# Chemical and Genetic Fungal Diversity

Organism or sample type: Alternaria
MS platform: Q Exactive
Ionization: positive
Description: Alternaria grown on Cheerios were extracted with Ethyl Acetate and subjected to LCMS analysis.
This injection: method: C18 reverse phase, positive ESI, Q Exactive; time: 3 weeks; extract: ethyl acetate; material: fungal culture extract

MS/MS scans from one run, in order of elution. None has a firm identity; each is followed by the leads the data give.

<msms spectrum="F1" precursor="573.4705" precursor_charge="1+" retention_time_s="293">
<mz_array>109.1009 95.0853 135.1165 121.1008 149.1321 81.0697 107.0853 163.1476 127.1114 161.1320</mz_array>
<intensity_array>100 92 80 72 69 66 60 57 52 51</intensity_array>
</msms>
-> Formula candidates: C33H65O7+ (score 0.88, explains 96%). If right, neutral C33H64O7, [M+H]+. Under C33H65O7+: main product ions: 163.1476 C12H19+, 161.1320 C12H17+, 149.1321 C11H17+, 135.1165 C10H15+, 127.1114 C8H15O+, 109.1009 C8H13+, 107.0853 C8H11+, 95.0853 C7H11+, 81.0697 C6H9+. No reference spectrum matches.

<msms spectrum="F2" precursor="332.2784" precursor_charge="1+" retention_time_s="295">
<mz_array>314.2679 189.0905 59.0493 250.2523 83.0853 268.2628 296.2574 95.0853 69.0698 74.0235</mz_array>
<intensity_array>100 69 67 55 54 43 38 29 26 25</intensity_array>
<label>"C18H36NO3+ (H2O lost)" "" "C3H7O+" "C17H32N+ (CH6O4 lost)" "C6H11+" "C17H34NO+ (CH2O2 + H2O lost)" "C18H34NO2+ (2 H2O lost)" "C7H11+" "C5H9+" "C2H4NO2+"</label>
</msms>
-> Ion formula probably C18H38NO4+. Confidence 0.85.

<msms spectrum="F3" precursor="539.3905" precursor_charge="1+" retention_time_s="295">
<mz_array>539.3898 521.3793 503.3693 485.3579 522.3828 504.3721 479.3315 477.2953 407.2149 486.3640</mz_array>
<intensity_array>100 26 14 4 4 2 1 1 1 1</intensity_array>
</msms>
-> Mass differences fit H2O to 521.3793, 2 H2O to 503.3693, 3 H2O to 485.3579. Formula candidates: C29H56NaO7+ (score 0.83, explains 67%). If right, neutral C29H56O7, [M+Na]+. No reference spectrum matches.

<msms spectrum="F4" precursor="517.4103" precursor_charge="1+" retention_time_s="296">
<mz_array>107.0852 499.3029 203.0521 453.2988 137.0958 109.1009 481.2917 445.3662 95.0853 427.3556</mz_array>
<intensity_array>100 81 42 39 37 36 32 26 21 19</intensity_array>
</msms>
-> Small ions: 137.0958 C9H13O+, 109.1009 C8H13+, 107.0852 C8H11+, 95.0853 C7H11+. Formula: undetermined. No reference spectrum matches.

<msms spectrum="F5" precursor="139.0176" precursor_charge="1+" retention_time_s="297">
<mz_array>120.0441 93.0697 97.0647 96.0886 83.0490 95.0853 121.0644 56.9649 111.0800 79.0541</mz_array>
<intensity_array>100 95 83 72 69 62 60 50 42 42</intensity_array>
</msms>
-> Likely calcium adduct ion: CaC4H7N2O+. A better scan would help confirm this. Confidence 0.77.

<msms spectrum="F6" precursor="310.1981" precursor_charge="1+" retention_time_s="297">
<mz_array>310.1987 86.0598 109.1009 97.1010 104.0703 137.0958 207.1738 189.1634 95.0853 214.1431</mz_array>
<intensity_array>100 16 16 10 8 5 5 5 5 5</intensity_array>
<label>"precursor" "C4H8NO+" "C8H13+" "C7H13+" "C4H10NO2+" "C9H13O+" "C14H23O+" "C14H21+" "C7H11+" "C11H20NO3+ (C4H9NaO lost)"</label>
</msms>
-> Likely formula C15H29NO4 ([M+Na]+, ion C15H29NNaO4+). Another ion of the same compound would help confirm this. Confidence 0.83.

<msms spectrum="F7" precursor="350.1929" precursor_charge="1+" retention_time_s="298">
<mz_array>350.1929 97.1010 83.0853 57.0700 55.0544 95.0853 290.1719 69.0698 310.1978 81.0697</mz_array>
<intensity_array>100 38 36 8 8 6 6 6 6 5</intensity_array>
<label>"precursor" "C7H13+" "C6H11+" "C4H9+" "C4H7+" "C7H11+" "C15H25NNaO3+ (C2H4O2 lost)" "C5H9+" "" "C6H9+"</label>
</msms>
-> Ion formula probably C17H29NNaO5+. Confidence 0.51.

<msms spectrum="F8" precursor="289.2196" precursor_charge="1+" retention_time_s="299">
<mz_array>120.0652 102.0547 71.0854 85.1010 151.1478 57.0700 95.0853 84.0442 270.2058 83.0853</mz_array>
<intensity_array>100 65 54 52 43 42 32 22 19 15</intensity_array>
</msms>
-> Small ions: 85.1010 C6H13+, 84.0442 C4H6NO+, 83.0853 C6H11+, 71.0854 C5H11+, 57.0700 C4H9+. Commonly read as 84.0442 (glutamate or glutamine fragment), though other structures fit. Formula: undetermined. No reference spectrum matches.

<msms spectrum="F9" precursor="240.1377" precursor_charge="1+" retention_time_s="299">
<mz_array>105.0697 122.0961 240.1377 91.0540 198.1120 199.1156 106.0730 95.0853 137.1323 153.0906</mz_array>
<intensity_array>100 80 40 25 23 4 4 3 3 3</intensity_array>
<label>"C8H9+" "C8H12N+" "precursor" "C7H7+ benzyl/tropylium" "" "" "" "" "" ""</label>
</msms>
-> Likely 2-phenyl-N-(2-phenylethyl)acetamide, O=C(Cc1ccccc1)NCCc1ccccc1 (C16H17NO, [M+H]+). Confidence 0.71.
Structure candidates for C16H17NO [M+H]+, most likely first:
- 2-phenyl-N-(2-phenylethyl)acetamide, O=C(Cc1ccccc1)NCCc1ccccc1 71%
- other 29%

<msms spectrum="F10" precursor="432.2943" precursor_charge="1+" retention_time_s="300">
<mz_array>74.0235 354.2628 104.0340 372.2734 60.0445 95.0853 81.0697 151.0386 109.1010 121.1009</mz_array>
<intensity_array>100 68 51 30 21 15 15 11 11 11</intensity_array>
<label>"C2H4NO2+" "C20H36NO4+ (C2H6O3 lost)" "C3H6NO3+" "C20H38NO5+ (C2H4O2 lost)" "C2H6NO+" "C7H11+" "C6H9+" "C8H7O3+" "C8H13+" ""</label>
</msms>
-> [M+H]+ of C22H41NO7; probably 4-acetyloxy-2-amino-3,5,14-trihydroxyicos-6-enoic acid, CCCCCCC(O)CCCCCCC=CC(O)C(OC(C)=O)C(O)C(N)C(=O)O or a near isomer. Confidence 0.78.
Structure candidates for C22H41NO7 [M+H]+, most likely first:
- Sphingofungin C, CCCCCCC(O)CCCCCCC=CC(OC(C)=O)C(O)C(O)C(N)C(=O)O 21%
- 4-acetyloxy-2-amino-3,5,14-trihydroxyicos-6-enoic acid, CCCCCCC(O)CCCCCCC=CC(O)C(OC(C)=O)C(O)C(N)C(=O)O 4%
- other 75%

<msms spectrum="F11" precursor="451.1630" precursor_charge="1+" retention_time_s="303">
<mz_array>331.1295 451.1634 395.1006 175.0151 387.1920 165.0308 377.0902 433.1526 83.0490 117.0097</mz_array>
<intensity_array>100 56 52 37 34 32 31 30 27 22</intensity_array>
<label>"" "precursor" "C15H25O8P2+ (C4H8 lost)" "C6H8O4P+" "" "C5H10O4P+" "C15H23O7P2+ (C4H10O lost)" "C19H31O7P2+ (H2O lost)" "C5H7O+" ""</label>
</msms>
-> Ion formula probably C19H33O8P2+. Confidence 0.61.

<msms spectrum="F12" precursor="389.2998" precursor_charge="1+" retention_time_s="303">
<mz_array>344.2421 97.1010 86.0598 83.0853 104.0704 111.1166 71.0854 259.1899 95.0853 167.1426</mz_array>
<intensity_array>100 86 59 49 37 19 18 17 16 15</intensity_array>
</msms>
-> Mass differences fit C2H7N to 344.2421. Formula candidates: C20H41N2O5+ (score 0.65, explains 93%). If right, neutral C20H40N2O5, [M+H]+. Under C20H41N2O5+: main product ions: 344.2421 C18H34NO5+, 259.1899 C14H27O4+, 167.1426 C11H19O+, 111.1166 C8H15+, 104.0704 C4H10NO2+, 97.1010 C7H13+, 95.0853 C7H11+, 86.0598 C4H8NO+, 83.0853 C6H11+, 71.0854 C5H11+. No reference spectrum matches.

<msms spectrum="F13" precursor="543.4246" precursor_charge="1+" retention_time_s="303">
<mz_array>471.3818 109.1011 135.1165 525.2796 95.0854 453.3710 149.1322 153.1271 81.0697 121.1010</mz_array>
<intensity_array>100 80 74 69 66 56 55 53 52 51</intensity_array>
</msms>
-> Formula candidates: C31H59O7+ (score 0.75, explains 90%); C32H55N4O3+ (score 0.14, explains 94%). If right, neutral C31H58O7, [M+H]+. Under C31H59O7+: fragments: 471.3818 C31H51O3+, 453.3710 C31H49O2+, 153.1271 C10H17O+, 149.1322 C11H17+, 135.1165 C10H15+, 109.1011 C8H13+, 95.0854 C7H11+, 81.0697 C6H9+. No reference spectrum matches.

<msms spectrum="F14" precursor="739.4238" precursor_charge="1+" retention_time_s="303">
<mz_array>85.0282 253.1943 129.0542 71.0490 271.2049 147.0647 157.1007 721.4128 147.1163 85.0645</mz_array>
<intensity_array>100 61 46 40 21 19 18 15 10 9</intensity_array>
<label>"C4H5O2+" "C19H25+" "C6H9O3+" "C4H7O+" "C19H27O+" "C6H11O4+" "C12H13+" "C39H61O12+ (H2O lost)" "C11H15+" "C5H9O+"</label>
</msms>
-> [M+H]+ of C39H62O13; a weak lead is CC1OC(OC2C(OC3CCC4(C)C(=CCC5C4CCC4(C)C5CC5OC6(CCC(CO)CO6)C(C)C54)C3)OC(CO)C(O)C2O)C(O)C(O)C1O or something close to it. Confidence 0.52.

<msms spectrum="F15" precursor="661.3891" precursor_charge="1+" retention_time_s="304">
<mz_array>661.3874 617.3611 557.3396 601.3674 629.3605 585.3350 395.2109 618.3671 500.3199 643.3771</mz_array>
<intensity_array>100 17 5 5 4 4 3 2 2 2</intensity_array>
<label>"precursor" "C29H50N6NaO7+ (C2H4O lost)" "C27H46N6NaO5+" "C29H50N6NaO6+ (C2H4O2 lost)" "C30H50N6NaO7+ (CH4O lost)" "C28H46N6NaO6+ (C3H8O2 lost)" "C13H32N4NaO8+" "" "" "C31H52N6NaO7+ (H2O lost)"</label>
</msms>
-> Likely formula C31H54N6O8 ([M+Na]+, ion C31H54N6NaO8+). Confidence 0.89.

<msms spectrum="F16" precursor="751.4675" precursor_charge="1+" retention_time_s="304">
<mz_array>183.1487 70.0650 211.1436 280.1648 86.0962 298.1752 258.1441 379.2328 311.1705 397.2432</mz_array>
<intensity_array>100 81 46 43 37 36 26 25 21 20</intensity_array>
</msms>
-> Small ions: 86.0962 C5H12N+, 70.0650 C4H8N+. Commonly read as 86.0962 (leucine or isoleucine immonium), 70.0650 (proline immonium), though other structures fit. Formula: undetermined. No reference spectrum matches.

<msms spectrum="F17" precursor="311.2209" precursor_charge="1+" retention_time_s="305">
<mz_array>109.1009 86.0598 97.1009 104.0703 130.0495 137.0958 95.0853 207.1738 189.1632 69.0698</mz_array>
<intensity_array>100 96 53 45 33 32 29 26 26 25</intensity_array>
<label>"C8H13+" "" "C7H13+" "" "" "C9H13O+" "C7H11+" "C14H23O+" "C14H21+" "C5H9+"</label>
</msms>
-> Likely formula C18H30O4 ([M+H]+, ion C18H31O4+). Confidence 0.72.

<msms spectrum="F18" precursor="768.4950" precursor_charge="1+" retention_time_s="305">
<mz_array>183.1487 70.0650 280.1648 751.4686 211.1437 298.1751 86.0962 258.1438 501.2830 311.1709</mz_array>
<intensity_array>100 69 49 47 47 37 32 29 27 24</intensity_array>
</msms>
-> Mass differences fit NH3 to 751.4686. Small ions: 86.0962 C5H12N+, 70.0650 C4H8N+. Commonly read as 86.0962 (leucine or isoleucine immonium), 70.0650 (proline immonium), though other structures fit. Formula: undetermined. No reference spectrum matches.

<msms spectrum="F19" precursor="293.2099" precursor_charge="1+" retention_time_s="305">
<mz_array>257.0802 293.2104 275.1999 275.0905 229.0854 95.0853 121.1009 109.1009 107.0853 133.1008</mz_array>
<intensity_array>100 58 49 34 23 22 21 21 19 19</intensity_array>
<label>"" "precursor" "C18H27O2+ (H2O lost)" "" "" "C7H11+" "" "C8H13+" "C8H11+" "C10H13+"</label>
</msms>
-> Ion formula C18H29O3+; adduct and structure open. Confidence 1.00.

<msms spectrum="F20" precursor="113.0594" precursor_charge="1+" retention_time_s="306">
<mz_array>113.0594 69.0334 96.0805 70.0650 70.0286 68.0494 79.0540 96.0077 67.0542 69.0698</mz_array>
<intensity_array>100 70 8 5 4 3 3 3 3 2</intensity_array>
<label>"precursor" "C4H5O+ (C2H4O lost)" "" "" "" "" "" "" "" ""</label>
</msms>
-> [M+H-H2O]+ of C6H10O3; best candidate, uncertain: (Hydroxyethyl)methacrylate, C=C(C)C(=O)OCCO. Confidence 0.67.
Structure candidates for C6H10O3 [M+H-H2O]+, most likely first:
- (Hydroxyethyl)methacrylate, C=C(C)C(=O)OCCO 67%
- other 33%

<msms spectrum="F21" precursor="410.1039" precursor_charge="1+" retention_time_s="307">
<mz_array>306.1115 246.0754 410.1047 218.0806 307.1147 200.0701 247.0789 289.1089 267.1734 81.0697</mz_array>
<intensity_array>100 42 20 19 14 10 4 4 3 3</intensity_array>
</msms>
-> Formula candidates: C22H20NO5S+ (score 0.71, explains 94%). Under C22H20NO5S+: fragments: 306.1115 C19H16NO3+, 246.0754 C13H12NO4+, 218.0806 C12H12NO3+, 200.0701 C12H10NO2+. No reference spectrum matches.

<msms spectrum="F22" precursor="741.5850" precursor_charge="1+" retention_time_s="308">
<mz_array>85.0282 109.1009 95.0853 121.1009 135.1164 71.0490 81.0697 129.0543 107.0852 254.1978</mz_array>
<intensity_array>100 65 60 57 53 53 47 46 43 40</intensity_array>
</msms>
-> Formula candidates: C43H81O9+ (score 0.88, explains 95%). If right, neutral C43H80O9, [M+H]+. Under C43H81O9+: fragment formulas: 135.1164 C10H15+, 129.0543 C6H9O3+, 109.1009 C8H13+, 107.0852 C8H11+, 95.0853 C7H11+, 85.0282 C4H5O2+, 81.0697 C6H9+, 71.0490 C4H7O+. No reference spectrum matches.

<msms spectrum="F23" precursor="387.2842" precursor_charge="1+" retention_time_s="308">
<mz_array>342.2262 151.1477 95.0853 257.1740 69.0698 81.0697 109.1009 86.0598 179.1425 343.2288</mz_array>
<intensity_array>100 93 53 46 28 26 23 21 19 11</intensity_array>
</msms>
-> Mass differences fit C2H7N to 342.2262. Formula candidates: C20H39N2O5+ (score 0.75, explains 93%). If right, neutral C20H38N2O5, [M+H]+. Under C20H39N2O5+: fragments: 342.2262 C18H32NO5+, 257.1740 C14H25O4+, 179.1425 C12H19O+, 151.1477 C11H19+, 109.1009 C8H13+, 95.0853 C7H11+, 86.0598 C4H8NO+, 81.0697 C6H9+, 69.0698 C5H9+. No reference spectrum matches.

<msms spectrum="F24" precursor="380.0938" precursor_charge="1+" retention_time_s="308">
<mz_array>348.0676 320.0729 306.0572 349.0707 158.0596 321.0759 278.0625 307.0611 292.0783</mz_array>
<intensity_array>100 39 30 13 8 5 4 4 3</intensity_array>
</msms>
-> Mass differences fit CH4O to 348.0676, C2H4O2 to 320.0729. Formula candidates: C21H18NO4S+ (score 0.57, explains 80%). Under C21H18NO4S+: fragments: 348.0676 C20H14NO3S+, 320.0729 C19H14NO2S+, 306.0572 C18H12NO2S+, 278.0625 C17H12NOS+, 158.0596 C10H8NO+. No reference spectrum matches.

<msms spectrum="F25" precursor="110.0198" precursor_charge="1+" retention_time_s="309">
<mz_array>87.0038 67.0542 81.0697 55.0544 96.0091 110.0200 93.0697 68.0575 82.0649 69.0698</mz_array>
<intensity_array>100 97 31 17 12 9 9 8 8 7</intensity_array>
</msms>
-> Formula: undetermined. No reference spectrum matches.

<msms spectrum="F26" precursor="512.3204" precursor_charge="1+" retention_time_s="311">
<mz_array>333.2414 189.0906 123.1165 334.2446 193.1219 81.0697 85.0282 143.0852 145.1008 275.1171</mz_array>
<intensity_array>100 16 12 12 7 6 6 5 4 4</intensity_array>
<label>"C21H33O3+" "C12H13O2+" "" "" "C12H17O2+" "C6H9+" "C4H5O2+" "C11H11+" "" ""</label>
</msms>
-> Likely formula C27H42O8 ([M+NH4]+, ion C27H46NO8+). Confidence 0.78.

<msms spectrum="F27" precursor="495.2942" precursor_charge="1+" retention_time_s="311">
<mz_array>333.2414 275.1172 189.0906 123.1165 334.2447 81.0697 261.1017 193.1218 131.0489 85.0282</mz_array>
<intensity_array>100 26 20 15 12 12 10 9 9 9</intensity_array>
<label>"C21H33O3+" "" "C12H13O2+" "" "" "C6H9+" "" "C12H17O2+" "C9H7O+" "C4H5O2+"</label>
</msms>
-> Ion formula probably C27H43O8+. Another ion of the same compound would help confirm this. Confidence 0.75.

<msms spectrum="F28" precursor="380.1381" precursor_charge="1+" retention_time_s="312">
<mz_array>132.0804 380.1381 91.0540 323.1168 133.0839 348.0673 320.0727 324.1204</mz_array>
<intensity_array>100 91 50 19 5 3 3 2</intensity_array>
<label>"C9H10N+" "precursor" "C7H7+ benzyl/tropylium" "C22H15N2O+ (C2H3NO lost)" "" "" "" ""</label>
</msms>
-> Likely Benzomalvin B, CN1C(=O)c2ccccc2-n2c(nc3ccccc3c2=O)C1=Cc1ccccc1 (C24H17N3O2, [M+H]+). Class: Pyrimidodiazepines. Confidence 0.73.
Structure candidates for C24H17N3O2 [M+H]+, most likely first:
- Benzomalvin B, CN1C(=O)c2ccccc2-n2c(nc3ccccc3c2=O)C1=Cc1ccccc1 73%
- other 27%

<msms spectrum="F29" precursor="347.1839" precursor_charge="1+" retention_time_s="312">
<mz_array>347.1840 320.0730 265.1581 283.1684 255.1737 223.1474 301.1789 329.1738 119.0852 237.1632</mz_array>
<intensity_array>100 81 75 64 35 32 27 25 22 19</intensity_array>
<label>"precursor" "" "C19H21O+ (CH6O4 lost)" "C19H23O2+ (CH2O2 + H2O lost)" "C18H23O+ (C2H4O4 lost)" "C17H19+" "C19H25O3+ (CH2O2 lost)" "C20H25O4+ (H2O lost)" "C9H11+" "C18H21+"</label>
</msms>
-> Likely formula C20H26O5 ([M+H]+, ion C20H27O5+). Confidence 0.89.

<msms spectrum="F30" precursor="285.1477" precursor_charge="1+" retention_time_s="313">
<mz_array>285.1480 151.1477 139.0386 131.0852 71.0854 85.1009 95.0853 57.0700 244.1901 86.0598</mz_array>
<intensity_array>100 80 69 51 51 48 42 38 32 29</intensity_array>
<label>"precursor" "" "C7H7O3+" "C10H11+" "C5H11+" "C6H13+" "C7H11+" "C4H9+" "" ""</label>
</msms>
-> Ion formula C18H21O3+; adduct and structure open. Confidence 1.00.

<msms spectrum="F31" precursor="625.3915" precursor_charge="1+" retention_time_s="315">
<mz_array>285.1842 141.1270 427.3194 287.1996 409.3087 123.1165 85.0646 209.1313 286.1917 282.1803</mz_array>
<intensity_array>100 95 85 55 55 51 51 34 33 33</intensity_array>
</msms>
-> Small ions: 141.1270 C9H17O+, 85.0646 C5H9O+. Formula: undetermined. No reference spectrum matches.

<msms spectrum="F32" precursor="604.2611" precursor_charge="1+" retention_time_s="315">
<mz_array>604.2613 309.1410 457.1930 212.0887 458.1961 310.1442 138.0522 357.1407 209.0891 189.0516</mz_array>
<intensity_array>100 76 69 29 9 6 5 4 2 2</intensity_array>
<label>"precursor" "C13H22N2NaO5+" "C22H30N2NaO7+" "C8H15NNaO4+" "" "" "C5H9NNaO2+" "C17H22N2NaO5+" "" ""</label>
</msms>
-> Likely formula C31H39N3O8 ([M+Na]+, ion C31H39N3NaO8+). Confidence 0.78.

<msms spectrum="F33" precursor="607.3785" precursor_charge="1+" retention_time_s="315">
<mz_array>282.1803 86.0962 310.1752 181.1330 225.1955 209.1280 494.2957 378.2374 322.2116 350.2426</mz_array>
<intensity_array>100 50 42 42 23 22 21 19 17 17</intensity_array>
<label>"C14H24N3O3+" "C5H12N+" "C15H24N3O4+" "C10H17N2O+" "C13H25N2O+" "C11H17N2O2+" "C24H40N5O6+" "C20H32N3O4+" "C17H28N3O3+" "C19H32N3O3+"</label>
</msms>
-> [M+H]+ of C30H50N6O7; a weak lead is fusahexin, CC(C)CC1NC(=O)C(C)NC(=O)C(CC(C)C)NC(=O)C(CC(C)C)NC(=O)C2CCC3OC(C)C(NC1=O)C(=O)N32 or something close to it. Confidence 0.52.
Structure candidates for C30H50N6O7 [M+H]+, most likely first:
- fusahexin, CC(C)CC1NC(=O)C(C)NC(=O)C(CC(C)C)NC(=O)C(CC(C)C)NC(=O)C2CCC3OC(C)C(NC1=O)C(=O)N32 39%
- other 61%

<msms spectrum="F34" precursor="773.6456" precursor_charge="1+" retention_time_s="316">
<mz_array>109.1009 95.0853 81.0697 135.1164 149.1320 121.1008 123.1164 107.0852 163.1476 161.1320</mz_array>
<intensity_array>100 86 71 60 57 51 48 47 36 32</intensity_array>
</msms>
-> Small ions: 163.1476 C12H19+, 161.1320 C12H17+, 149.1320 C11H17+, 135.1164 C10H15+, 109.1009 C8H13+, 107.0852 C8H11+, 95.0853 C7H11+, 81.0697 C6H9+. Formula: undetermined. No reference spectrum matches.
